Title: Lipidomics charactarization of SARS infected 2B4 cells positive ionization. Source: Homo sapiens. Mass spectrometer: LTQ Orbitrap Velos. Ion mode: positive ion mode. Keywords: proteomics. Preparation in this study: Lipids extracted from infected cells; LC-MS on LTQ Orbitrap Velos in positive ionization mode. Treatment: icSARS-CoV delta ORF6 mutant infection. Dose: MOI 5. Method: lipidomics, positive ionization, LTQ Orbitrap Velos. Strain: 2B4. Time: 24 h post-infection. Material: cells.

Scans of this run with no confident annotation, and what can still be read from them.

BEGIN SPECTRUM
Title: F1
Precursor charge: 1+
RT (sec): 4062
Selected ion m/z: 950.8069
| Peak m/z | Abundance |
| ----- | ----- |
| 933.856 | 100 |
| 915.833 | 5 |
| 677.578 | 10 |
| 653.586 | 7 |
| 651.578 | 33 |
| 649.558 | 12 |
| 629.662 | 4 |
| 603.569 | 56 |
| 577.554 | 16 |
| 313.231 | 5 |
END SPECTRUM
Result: Composition C61H108NO6+; not identified further. A better scan would help confirm this.

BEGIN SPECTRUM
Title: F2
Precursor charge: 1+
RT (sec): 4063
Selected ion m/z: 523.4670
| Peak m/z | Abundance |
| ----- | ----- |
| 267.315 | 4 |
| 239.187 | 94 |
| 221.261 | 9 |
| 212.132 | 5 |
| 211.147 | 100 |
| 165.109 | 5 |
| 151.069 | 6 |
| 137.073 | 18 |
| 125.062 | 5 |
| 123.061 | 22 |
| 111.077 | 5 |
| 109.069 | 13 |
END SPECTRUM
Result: Composition C33H63O4+; not identified further. A better scan would help confirm this.

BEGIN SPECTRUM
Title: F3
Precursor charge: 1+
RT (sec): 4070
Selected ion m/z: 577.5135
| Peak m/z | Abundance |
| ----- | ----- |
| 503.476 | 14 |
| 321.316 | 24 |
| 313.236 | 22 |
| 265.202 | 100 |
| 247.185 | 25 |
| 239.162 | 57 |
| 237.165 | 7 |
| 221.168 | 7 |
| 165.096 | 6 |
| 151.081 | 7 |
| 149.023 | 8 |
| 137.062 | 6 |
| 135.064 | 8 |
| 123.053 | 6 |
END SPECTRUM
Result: Composition C37H69O4+; not identified further. A better scan would help confirm this.

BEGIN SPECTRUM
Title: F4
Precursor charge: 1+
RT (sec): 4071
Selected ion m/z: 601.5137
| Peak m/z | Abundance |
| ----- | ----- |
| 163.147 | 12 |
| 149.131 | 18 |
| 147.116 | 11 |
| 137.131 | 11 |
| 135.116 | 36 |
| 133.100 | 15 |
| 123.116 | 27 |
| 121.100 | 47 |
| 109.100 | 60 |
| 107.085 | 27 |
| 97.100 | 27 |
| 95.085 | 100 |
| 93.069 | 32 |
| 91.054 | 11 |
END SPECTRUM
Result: Likely formula C39H70O5 ([M+H-H2O]+, ion C39H69O4+).
Peak formulas, by exact mass: 91.054: C7H7+; 93.069: C7H9+; 95.085: C7H11+; 97.100: C7H13+; 107.085: C8H11+; 109.100: C8H13+; 121.100: C9H13+; 123.116: C9H15+; 133.100: C10H13+; 135.116: C10H15+; 137.131: C10H17+; 147.116: C11H15+; 149.131: C11H17+; 163.147: C12H19+

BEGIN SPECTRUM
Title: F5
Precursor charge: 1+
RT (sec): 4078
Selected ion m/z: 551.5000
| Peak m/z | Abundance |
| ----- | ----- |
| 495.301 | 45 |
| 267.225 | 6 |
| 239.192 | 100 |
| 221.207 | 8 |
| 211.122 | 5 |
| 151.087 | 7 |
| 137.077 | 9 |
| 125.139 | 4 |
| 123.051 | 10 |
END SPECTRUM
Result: Composition C35H67O4+; not identified further. A better scan would help confirm this.

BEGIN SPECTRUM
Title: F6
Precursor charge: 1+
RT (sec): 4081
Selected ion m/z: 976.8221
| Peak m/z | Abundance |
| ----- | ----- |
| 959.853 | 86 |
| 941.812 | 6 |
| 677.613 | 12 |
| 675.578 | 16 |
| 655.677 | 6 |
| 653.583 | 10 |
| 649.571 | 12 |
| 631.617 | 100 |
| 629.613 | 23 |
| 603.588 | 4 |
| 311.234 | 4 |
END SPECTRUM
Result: Best ion formula, uncertain: C63H110NO6+. A better scan would help confirm this.

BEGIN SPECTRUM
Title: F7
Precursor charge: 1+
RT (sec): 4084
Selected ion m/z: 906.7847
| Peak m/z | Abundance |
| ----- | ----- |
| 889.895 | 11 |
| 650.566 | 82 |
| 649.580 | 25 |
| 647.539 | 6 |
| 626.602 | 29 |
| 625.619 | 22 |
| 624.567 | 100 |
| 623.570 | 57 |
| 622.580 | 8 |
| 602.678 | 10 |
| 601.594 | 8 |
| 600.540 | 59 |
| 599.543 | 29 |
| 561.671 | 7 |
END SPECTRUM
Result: Best ion formula, uncertain: C59H104NO5+. This ion alone may not settle the call.
Peak formulas, by exact mass: 623.570: C43H75O2+; 624.567: C42H74NO2+; 626.602: C39H80NO4+; 650.566: C40H76NO5+

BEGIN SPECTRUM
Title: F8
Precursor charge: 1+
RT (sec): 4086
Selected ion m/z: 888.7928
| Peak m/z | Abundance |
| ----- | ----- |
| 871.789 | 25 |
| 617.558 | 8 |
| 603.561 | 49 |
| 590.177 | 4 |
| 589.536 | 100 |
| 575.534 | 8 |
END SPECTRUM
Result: Best ion formula, uncertain: C56H106NO6+.
Peak formulas, by exact mass: 575.534: C38H71O3+; 589.536: C35H73O6+
